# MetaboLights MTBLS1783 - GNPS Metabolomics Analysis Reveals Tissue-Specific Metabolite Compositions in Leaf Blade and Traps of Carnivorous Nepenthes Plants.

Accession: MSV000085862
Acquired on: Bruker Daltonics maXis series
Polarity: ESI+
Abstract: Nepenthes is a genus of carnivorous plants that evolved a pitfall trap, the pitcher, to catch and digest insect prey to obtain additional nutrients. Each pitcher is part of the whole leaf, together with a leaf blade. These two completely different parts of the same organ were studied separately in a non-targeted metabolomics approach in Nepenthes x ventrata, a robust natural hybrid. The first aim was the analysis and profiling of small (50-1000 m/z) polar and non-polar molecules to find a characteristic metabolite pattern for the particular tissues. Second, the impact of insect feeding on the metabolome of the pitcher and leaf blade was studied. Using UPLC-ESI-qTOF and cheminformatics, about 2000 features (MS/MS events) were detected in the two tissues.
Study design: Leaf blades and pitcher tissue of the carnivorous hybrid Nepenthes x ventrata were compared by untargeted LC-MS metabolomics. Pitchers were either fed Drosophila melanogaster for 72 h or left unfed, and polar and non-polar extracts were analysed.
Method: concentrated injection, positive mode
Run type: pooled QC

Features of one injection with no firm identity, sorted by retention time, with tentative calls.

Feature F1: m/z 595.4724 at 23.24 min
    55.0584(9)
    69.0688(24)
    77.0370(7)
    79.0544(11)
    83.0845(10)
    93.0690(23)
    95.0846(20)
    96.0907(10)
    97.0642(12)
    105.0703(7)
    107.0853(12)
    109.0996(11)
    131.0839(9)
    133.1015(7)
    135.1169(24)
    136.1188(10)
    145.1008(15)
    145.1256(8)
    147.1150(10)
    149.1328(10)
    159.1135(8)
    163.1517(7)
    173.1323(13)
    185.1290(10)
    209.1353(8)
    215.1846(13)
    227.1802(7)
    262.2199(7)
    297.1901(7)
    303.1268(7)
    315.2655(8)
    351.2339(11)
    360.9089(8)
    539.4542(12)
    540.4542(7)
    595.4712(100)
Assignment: Composition C39H63O4+; not identified further. This scan alone may not settle the call.

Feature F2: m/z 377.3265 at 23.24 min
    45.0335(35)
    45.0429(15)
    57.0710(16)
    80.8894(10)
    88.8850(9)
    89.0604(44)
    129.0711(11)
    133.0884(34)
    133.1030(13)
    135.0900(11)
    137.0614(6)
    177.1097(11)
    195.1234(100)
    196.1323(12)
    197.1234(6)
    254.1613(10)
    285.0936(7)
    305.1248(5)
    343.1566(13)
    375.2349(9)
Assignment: Tentative composition C21H45O5+. This scan alone may not settle the call.

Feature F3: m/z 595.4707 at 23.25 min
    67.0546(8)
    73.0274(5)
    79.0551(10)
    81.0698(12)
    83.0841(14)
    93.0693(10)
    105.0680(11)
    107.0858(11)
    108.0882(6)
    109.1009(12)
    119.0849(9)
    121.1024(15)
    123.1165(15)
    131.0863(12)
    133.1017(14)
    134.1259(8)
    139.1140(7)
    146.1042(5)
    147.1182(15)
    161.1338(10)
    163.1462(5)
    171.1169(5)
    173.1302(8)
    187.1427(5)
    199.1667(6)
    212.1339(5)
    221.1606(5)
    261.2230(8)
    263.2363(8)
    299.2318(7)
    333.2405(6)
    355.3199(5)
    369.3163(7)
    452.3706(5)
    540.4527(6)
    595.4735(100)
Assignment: Composition C39H63O4+; not identified further.

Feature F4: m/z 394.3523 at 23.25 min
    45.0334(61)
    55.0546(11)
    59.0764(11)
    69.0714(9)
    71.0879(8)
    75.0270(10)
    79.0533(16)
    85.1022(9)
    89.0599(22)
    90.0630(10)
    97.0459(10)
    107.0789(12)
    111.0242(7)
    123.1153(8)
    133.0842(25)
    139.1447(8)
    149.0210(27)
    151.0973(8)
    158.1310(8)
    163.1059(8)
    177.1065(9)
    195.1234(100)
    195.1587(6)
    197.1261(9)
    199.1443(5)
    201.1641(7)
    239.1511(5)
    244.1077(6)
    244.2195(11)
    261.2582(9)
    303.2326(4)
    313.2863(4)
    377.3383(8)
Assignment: C21H48NO5+; most likely C21H44O5 as [M+NH4]+. No structure assigned. Likely class: Organooxygen compounds. This scan alone may not settle the call. (p = 0.91).
Structure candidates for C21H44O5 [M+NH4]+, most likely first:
2-[2-[2-(2-tridecoxyethoxy)ethoxy]ethoxy]ethanol, CCCCCCCCCCCCCOCCOCCOCCOCCO 0.12
2-[2-[2-(2-tridecan-7-yloxyethoxy)ethoxy]ethoxy]ethanol, CCCCCCC(CCCCCC)OCCOCCOCCOCCO 0.06
CCCCCCCCCCCC(C)OCCOCCOCCOCCO (in silico) 0.04
other 0.78
Peak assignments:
261.2582 C19H33+
201.1641 C15H21+
195.1234 C8H19O5+
79.0533 C6H7+
55.0546 C4H7+
45.0334 C2H5O+

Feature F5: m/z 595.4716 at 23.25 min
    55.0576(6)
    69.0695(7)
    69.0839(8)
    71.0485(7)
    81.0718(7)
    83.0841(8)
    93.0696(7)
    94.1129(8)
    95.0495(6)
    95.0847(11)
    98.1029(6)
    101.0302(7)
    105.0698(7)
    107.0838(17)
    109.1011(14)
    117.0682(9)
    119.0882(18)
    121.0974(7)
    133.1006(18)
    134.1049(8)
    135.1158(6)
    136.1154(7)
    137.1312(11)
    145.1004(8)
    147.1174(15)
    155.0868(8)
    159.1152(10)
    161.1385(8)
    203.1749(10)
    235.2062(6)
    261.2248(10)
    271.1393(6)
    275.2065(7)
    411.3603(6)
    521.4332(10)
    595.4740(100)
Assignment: Tentative composition C39H63O4+.

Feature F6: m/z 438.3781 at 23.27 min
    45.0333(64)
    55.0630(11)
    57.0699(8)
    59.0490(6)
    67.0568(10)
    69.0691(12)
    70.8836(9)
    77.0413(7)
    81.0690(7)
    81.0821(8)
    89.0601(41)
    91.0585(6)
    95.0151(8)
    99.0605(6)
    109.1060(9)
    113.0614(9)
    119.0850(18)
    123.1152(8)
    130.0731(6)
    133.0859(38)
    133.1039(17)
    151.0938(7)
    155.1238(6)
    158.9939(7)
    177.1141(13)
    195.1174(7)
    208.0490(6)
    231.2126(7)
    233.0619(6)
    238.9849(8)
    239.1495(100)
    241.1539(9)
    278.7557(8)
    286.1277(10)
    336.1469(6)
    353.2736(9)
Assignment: Tentative composition C23H52NO6+. (p = 0.58).
Structure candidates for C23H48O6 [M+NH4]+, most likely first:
2-[2-[2-[2-(2-tridecoxyethoxy)ethoxy]ethoxy]ethoxy]ethanol, CCCCCCCCCCCCCOCCOCCOCCOCCOCCO 0.30
other 0.70
Peak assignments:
239.1495 C10H23O6+
119.0850 C9H11+
81.0690 C6H9+
69.0691 C5H9+
59.0490 C3H7O+
57.0699 C4H9+
45.0333 C2H5O+

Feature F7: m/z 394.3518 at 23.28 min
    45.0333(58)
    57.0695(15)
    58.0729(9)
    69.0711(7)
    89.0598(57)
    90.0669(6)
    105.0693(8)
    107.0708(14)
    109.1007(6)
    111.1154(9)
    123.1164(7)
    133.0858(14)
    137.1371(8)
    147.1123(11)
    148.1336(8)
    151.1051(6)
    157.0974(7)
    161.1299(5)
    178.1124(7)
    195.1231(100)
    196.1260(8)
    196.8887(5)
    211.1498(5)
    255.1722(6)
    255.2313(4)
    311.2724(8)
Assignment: C21H48NO5+; most likely C21H44O5 as [M+NH4]+. No structure assigned. Likely class: Organooxygen compounds. This scan alone may not settle the call. (p = 0.91).
Structure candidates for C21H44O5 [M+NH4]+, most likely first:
2-[2-[2-(2-tridecoxyethoxy)ethoxy]ethoxy]ethanol, CCCCCCCCCCCCCOCCOCCOCCOCCO 0.12
2-[2-[2-(2-tridecan-7-yloxyethoxy)ethoxy]ethoxy]ethanol, CCCCCCC(CCCCCC)OCCOCCOCCOCCO 0.06
CCCCCCCCCCCC(C)OCCOCCOCCOCCO (in silico) 0.04
other 0.78
Peak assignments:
195.1231 C8H19O5+
123.1164 C9H15+
109.1007 C8H13+
107.0708 C4H11O3+
105.0693 C8H9+
57.0695 C4H9+
45.0333 C2H5O+

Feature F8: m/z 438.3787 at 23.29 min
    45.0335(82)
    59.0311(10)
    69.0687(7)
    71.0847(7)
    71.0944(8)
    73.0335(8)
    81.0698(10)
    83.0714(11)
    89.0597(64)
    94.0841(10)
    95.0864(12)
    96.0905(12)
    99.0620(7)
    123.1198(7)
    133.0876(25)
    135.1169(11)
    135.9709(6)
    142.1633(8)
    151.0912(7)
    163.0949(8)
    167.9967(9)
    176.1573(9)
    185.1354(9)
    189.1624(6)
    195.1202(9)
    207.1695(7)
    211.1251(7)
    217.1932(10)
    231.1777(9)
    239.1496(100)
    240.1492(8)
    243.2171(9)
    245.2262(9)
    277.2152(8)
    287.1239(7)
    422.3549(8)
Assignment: Tentative composition C23H52NO6+. This scan alone may not settle the call. (p = 0.73).
Peak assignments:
239.1496 C10H23O6+
135.1169 C10H15+
81.0698 C6H9+
71.0847 C5H11+
45.0335 C2H5O+

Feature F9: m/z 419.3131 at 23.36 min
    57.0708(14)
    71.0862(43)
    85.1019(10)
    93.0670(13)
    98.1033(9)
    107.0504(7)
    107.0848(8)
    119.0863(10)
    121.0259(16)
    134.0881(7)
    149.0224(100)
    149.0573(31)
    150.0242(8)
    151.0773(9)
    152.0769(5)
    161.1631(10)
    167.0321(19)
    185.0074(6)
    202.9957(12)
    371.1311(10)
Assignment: C26H43O4+; most likely C26H42O4 as [M+H]+. No structure assigned. Likely class: Benzene and substituted derivatives. (p = 0.74).
Structure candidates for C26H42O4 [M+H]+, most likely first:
2-O-heptan-3-yl 1-O-undecyl benzene-1,2-dicarboxylate, CCCCCCCCCCCOC(=O)c1ccccc1C(=O)OC(CC)CCCC 0.08
Octyl decyl phthalate, CCCCCCCCCCOC(=O)c1ccccc1C(=O)OCCCCCCCC 0.06
2-O-heptan-4-yl 1-O-undecyl benzene-1,2-dicarboxylate, CCCCCCCCCCCOC(=O)c1ccccc1C(=O)OC(CCC)CCC 0.05
Diisononyl phthalate, CC(C)CCCCCCOC(=O)c1ccccc1C(=O)OCCCCCCC(C)C 0.04
1-O-decyl 2-O-octan-4-yl benzene-1,2-dicarboxylate, CCCCCCCCCCOC(=O)c1ccccc1C(=O)OC(CCC)CCCC 0.03
other 0.74
Peak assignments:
149.0224 C8H5O3+
107.0848 C8H11+
85.1019 C6H13+
71.0862 C5H11+

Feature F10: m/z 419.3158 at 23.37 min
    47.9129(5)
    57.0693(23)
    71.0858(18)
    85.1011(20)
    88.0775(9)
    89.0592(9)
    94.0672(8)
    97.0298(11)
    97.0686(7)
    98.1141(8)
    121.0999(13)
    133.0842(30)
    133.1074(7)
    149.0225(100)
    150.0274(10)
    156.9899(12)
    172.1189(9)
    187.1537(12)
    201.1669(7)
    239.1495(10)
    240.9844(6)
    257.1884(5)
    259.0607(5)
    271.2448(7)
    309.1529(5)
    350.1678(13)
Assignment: Tentative composition C26H43O4+. Likely class: Benzene and substituted derivatives. (p = 0.88).
Structure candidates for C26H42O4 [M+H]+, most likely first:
Diisononyl phthalate, CC(C)CCCCCCOC(=O)c1ccccc1C(=O)OCCCCCCC(C)C 0.10
Octyl decyl phthalate, CCCCCCCCCCOC(=O)c1ccccc1C(=O)OCCCCCCCC 0.04
other 0.86
Peak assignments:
257.1884 C18H25O+
149.0225 C8H5O3+
85.1011 C6H13+
71.0858 C5H11+
57.0693 C4H9+

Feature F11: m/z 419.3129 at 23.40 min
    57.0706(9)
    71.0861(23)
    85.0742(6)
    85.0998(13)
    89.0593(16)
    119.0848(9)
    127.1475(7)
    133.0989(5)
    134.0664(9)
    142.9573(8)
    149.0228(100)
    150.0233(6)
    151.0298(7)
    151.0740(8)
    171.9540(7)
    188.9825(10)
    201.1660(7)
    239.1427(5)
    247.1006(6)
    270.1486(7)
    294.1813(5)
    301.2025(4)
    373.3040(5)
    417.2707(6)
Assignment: C26H43O4+; most likely C26H42O4 as [M+H]+. No structure assigned. Likely class: Benzene and substituted derivatives. This scan alone may not settle the call. (p = 0.79).
Structure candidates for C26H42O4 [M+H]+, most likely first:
Diisononyl phthalate, CC(C)CCCCCCOC(=O)c1ccccc1C(=O)OCCCCCCC(C)C 0.09
Maxacalcitol, C=C1C(=CC=C2CCCC3(C)C2CCC3C(C)OCCC(C)(C)O)CC(O)CC1O 0.07
Octyl decyl phthalate, CCCCCCCCCCOC(=O)c1ccccc1C(=O)OCCCCCCCC 0.05
other 0.79
Peak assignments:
149.0228 C8H5O3+
127.1475 C9H19+
119.0848 C9H11+
71.0861 C5H11+
57.0706 C4H9+

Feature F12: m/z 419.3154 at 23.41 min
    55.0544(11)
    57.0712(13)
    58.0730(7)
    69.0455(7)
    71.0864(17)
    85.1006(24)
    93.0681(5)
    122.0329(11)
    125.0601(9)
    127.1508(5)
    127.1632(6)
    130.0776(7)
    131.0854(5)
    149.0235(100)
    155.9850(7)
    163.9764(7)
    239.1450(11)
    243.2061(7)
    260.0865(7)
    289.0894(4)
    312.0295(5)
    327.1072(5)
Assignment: C26H43O4+; most likely C26H42O4 as [M+H]+. No structure assigned. Likely class: Benzene and substituted derivatives. (p = 0.86).
Structure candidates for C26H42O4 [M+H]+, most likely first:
Diisononyl phthalate, CC(C)CCCCCCOC(=O)c1ccccc1C(=O)OCCCCCCC(C)C 0.17
Octyl decyl phthalate, CCCCCCCCCCOC(=O)c1ccccc1C(=O)OCCCCCCCC 0.03
other 0.80
Peak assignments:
149.0235 C8H5O3+
131.0854 C10H11+
125.0601 C7H9O2+
85.1006 C6H13+
71.0864 C5H11+
55.0544 C4H7+

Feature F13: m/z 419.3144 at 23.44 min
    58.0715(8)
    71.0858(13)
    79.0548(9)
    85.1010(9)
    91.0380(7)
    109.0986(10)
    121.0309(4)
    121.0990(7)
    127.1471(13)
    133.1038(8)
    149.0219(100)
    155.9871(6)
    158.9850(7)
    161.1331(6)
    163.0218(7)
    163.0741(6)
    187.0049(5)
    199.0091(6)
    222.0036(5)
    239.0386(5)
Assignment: C26H43O4+; most likely C26H42O4 as [M+H]+. No structure assigned.

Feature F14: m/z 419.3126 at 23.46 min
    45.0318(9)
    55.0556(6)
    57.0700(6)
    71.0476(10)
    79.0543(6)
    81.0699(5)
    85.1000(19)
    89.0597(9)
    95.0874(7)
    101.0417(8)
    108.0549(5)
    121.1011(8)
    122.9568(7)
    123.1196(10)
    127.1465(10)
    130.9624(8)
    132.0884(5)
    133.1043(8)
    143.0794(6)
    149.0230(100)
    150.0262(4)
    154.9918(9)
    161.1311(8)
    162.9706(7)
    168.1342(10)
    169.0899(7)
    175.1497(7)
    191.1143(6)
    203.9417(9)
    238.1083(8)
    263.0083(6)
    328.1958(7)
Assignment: Composition C26H43O4+; not identified further. Likely class: Benzene and substituted derivatives. This scan alone may not settle the call. (p = 0.98).
Structure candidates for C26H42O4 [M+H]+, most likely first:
Diisononyl phthalate, CC(C)CCCCCCOC(=O)c1ccccc1C(=O)OCCCCCCC(C)C 0.23
bis(4,5-dimethylheptyl) benzene-1,2-dicarboxylate, CCC(C)C(C)CCCOC(=O)c1ccccc1C(=O)OCCCC(C)C(C)CC 0.05
CCCCC(C)CCCOC(=O)c1ccccc1C(=O)OCCCCCCC(C)C 0.04
bis(4,6-dimethylheptyl) benzene-1,2-dicarboxylate, CC(C)CC(C)CCCOC(=O)c1ccccc1C(=O)OCCCC(C)CC(C)C 0.04
2-(16-methylheptadecoxycarbonyl)benzoic acid, CC(C)CCCCCCCCCCCCCCCOC(=O)c1ccccc1C(=O)O 0.03
other 0.61
Peak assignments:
149.0230 C8H5O3+
121.1011 C9H13+
85.1000 C6H13+
81.0699 C6H9+
79.0543 C6H7+
57.0700 C4H9+

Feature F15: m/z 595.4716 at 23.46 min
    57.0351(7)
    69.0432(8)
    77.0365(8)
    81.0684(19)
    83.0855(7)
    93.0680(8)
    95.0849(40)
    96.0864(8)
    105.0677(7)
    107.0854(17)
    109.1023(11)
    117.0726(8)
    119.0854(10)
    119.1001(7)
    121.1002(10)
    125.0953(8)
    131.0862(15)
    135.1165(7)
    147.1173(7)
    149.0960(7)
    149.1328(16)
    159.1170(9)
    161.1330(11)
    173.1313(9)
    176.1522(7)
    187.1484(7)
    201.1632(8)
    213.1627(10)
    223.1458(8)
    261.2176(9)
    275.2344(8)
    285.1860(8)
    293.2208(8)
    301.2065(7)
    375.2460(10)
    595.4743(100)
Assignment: Tentative composition C39H63O4+. (p = 0.83).
Peak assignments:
595.4743 C39H63O4+ precursor
213.1627 C16H21+
201.1632 C15H21+
187.1484 C14H19+
173.1313 C13H17+
161.1330 C12H17+
159.1170 C12H15+
149.1328 C11H17+
149.0960 C10H13O+
147.1173 C11H15+
135.1165 C10H15+
131.0862 C10H11+
125.0953 C8H13O+
121.1002 C9H13+
119.0854 C9H11+
107.0854 C8H11+
95.0849 C7H11+
83.0855 C6H11+
